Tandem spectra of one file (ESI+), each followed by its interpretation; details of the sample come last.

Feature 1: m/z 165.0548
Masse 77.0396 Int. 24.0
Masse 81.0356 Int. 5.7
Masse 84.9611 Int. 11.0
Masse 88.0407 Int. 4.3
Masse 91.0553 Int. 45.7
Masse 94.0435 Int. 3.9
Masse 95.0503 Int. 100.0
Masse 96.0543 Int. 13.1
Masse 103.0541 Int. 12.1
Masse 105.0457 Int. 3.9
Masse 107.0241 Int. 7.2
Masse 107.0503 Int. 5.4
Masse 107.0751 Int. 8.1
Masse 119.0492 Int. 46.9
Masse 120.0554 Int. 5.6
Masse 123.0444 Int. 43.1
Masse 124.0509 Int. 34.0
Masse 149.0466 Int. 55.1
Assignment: Ion formula probably C9H9O3+. This scan alone may not settle the call. Confidence 0.74. RT = 0.8 min.
Peak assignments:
  m/z 77.0396 C6H5+ (loss of C3H4O3)
  m/z 91.0553 C7H7+ (loss of C2H2O3)
  m/z 95.0503 C6H7O+ (loss of C3H2O2)
  m/z 103.0541 C8H7+ (loss of CH2O3)
  m/z 107.0503 C7H7O+ (loss of C2H2O2)
  m/z 119.0492 C8H7O+ (loss of CH2O2)
  m/z 123.0444 C7H7O2+ (loss of C2H2O)

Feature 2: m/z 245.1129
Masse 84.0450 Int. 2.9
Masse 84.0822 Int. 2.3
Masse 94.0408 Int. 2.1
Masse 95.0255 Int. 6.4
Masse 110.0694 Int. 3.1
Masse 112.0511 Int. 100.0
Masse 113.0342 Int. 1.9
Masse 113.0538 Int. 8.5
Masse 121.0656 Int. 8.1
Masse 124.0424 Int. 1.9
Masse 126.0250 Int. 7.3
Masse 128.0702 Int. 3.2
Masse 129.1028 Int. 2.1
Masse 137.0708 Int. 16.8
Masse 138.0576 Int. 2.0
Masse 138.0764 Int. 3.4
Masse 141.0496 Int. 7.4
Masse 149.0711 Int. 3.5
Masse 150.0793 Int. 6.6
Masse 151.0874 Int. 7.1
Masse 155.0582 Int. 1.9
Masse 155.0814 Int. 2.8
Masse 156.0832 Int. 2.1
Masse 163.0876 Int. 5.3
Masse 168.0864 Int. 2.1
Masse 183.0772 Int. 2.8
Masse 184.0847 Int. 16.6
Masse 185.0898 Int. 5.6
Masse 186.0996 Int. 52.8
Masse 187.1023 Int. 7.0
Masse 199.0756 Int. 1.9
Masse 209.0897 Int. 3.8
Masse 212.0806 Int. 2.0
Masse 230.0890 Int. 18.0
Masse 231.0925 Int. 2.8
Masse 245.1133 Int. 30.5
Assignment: Ion formula probably C10H17N2O5+. RT = 0.7 min

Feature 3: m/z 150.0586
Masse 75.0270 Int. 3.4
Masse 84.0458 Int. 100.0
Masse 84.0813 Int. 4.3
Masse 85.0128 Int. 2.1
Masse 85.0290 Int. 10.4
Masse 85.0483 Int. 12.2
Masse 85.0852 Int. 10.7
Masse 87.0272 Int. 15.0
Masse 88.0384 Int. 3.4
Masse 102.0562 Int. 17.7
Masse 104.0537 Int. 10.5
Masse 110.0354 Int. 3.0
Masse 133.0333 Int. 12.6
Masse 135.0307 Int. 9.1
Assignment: Ion formula probably C5H12NO2S+. This scan alone may not settle the call. RT = 0.6 min

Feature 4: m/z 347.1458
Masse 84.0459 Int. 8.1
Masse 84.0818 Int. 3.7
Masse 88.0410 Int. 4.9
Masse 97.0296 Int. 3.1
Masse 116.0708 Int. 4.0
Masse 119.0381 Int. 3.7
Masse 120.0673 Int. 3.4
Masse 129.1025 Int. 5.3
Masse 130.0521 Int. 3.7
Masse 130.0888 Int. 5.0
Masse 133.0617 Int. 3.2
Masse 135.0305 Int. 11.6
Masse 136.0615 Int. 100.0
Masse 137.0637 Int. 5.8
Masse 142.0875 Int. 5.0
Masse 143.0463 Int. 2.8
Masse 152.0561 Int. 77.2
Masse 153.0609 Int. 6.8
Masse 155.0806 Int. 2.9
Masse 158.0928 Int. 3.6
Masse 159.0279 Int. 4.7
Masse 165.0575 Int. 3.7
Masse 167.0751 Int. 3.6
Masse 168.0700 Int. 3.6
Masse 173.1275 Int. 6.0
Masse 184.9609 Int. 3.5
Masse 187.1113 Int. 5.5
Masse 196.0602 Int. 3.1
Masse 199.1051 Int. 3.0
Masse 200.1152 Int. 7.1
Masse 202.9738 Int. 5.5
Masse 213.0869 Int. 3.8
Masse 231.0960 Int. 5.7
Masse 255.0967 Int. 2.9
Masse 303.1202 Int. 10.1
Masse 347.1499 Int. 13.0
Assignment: Tentatively Porphyra-334, COC1=C(NC(C(=O)O)C(C)O)CC(O)(CO)CC1=NCC(=O)O (C14H22N2O8, [M+H]+). Class: Carboxylic acids and derivatives. This scan alone may not settle the call. Confidence 0.67. RT = 0.9 min.
Peak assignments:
  m/z 116.0708 C5H10NO2+
  m/z 129.1025 C6H13N2O+
  m/z 136.0615 C4H10NO4+
  m/z 142.0875 C7H12NO2+
  m/z 152.0561 C4H10NO5+
  m/z 187.1113 C13H15O+
  m/z 303.1202 C12H19N2O7+ (loss of C2H4O)
Ranked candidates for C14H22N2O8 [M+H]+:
  Porphyra-334, COC1=C(NC(C(=O)O)C(C)O)CC(O)(CO)CC1=NCC(=O)O, p=0.67
  none of these, p=0.33

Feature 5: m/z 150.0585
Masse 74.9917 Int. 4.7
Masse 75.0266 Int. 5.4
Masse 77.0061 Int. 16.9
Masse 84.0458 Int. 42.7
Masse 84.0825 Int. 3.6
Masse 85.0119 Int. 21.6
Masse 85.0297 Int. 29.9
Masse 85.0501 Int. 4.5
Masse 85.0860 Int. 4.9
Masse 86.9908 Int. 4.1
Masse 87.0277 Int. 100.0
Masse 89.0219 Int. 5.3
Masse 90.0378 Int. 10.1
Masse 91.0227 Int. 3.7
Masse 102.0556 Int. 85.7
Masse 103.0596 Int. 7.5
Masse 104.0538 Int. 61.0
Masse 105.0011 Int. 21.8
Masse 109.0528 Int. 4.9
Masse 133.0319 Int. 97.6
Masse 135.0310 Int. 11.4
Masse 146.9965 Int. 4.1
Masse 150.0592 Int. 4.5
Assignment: Likely formula C5H11NO2S ([M+H]+, ion C5H12NO2S+). This scan alone may not settle the call. Confidence 0.87. RT = 0.8 min.
Peak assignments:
  m/z 75.0266 C3H7S+ (loss of C2H5NO2)
  m/z 77.0061 C2H5OS+ (loss of C3H7NO)
  m/z 86.9908 C3H3OS+ (loss of C2H9NO)
  m/z 90.0378 C3H8NS+ (loss of C2H4O2)
  m/z 102.0556 C4H8NO2+ (loss of CH4S)
  m/z 104.0538 C4H10NS+ (loss of CH2O2)
  m/z 105.0011 C3H5O2S+ (loss of C2H7N)
  m/z 133.0319 C5H9O2S+ (loss of NH3)
  m/z 150.0592 C5H12NO2S+ (precursor)
Ranked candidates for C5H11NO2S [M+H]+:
  Methionine, CSCCC(N)C(=O)O, p=0.30
  4-amino-4-methylsulfanylbutanoic acid, CSC(N)CCC(=O)O, p=0.04
  none of these, p=0.66

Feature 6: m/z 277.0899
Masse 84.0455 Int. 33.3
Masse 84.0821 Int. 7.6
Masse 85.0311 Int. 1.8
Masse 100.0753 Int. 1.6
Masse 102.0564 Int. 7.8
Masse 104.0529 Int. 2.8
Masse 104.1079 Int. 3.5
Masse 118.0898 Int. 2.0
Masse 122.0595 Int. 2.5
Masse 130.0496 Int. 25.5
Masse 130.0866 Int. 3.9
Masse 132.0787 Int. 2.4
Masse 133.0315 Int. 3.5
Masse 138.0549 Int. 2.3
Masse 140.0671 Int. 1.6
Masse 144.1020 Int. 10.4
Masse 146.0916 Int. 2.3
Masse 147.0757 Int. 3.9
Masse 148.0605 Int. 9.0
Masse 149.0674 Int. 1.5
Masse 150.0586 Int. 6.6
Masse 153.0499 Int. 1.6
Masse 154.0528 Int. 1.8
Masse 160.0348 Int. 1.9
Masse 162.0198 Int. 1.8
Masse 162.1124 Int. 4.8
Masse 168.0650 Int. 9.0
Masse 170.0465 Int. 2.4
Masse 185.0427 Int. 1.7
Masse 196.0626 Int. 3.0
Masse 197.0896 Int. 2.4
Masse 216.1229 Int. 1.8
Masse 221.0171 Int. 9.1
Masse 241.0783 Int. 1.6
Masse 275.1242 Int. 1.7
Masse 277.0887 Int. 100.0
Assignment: By mass alone: 138.0549 C7H8NO2+, 130.0866 C6H12NO2+. RT = 0.6 min

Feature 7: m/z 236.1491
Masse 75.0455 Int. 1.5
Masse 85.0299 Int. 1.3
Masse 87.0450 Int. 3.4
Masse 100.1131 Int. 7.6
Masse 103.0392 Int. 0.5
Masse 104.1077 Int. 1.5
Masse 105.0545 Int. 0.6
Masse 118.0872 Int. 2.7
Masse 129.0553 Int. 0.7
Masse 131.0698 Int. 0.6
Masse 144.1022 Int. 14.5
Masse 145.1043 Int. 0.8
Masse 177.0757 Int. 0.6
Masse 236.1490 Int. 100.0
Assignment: Ion formula probably C10H22NO5+. Confidence 0.53. RT = 0.6 min.
Peak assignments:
  m/z 87.0450 C4H7O2+
  m/z 100.1131 C6H14N+
  m/z 104.1077 C5H14NO+
  m/z 118.0872 C5H12NO2+
  m/z 129.0553 C6H9O3+
  m/z 131.0698 C6H11O3+
  m/z 144.1022 C7H14NO2+ (loss of C3H8O3)
  m/z 177.0757 C7H13O5+ (loss of C3H9N)
  m/z 236.1490 C10H22NO5+ (precursor)
Ranked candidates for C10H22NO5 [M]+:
  C[N+](C)(C)CC(O)CC(=O)OCC(O)CO (in silico), p=0.10
  none of these, p=0.90

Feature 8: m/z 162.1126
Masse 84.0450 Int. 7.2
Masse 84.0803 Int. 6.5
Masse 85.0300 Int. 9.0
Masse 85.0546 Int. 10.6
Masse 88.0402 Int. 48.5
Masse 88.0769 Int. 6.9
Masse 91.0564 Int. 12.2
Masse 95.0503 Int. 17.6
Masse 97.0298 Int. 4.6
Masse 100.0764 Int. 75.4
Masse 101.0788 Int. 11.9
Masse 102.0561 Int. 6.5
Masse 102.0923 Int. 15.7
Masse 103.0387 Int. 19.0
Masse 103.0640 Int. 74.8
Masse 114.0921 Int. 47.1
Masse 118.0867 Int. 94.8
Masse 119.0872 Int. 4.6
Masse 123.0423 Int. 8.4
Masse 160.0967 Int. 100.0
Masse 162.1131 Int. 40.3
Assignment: The ion is C7H16NO3+. Confidence 1.00. RT = 0.7 min.
Peak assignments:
  m/z 84.0450 C4H6NO+ (loss of C3H10O2)
  m/z 84.0803 C5H10N+ (loss of C2H6O3)
  m/z 88.0402 C3H6NO2+ (loss of C4H10O)
  m/z 95.0503 C6H7O+ (loss of CH9NO2)
  m/z 100.0764 C5H10NO+ (loss of C2H6O2)
  m/z 102.0561 C4H8NO2+ (loss of C3H8O)
  m/z 102.0923 C5H12NO+ (loss of C2H4O2)
  m/z 103.0387 C4H7O3+ (loss of C3H9N)
  m/z 114.0921 C6H12NO+ (loss of CH4O2)
  m/z 118.0867 C5H12NO2+ (loss of C2H4O)
  m/z 162.1131 C7H16NO3+ (precursor)

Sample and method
Organism: Kyphosus hawaiiensis
MS platform: maXis
Preparation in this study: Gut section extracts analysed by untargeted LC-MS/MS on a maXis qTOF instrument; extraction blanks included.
This injection: setting: wild-caught; treatment: wild diet; material: gut (foregut or midgut)
Data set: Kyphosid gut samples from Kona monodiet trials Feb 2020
Tags: fish, seaweed, digestion, metabolomics
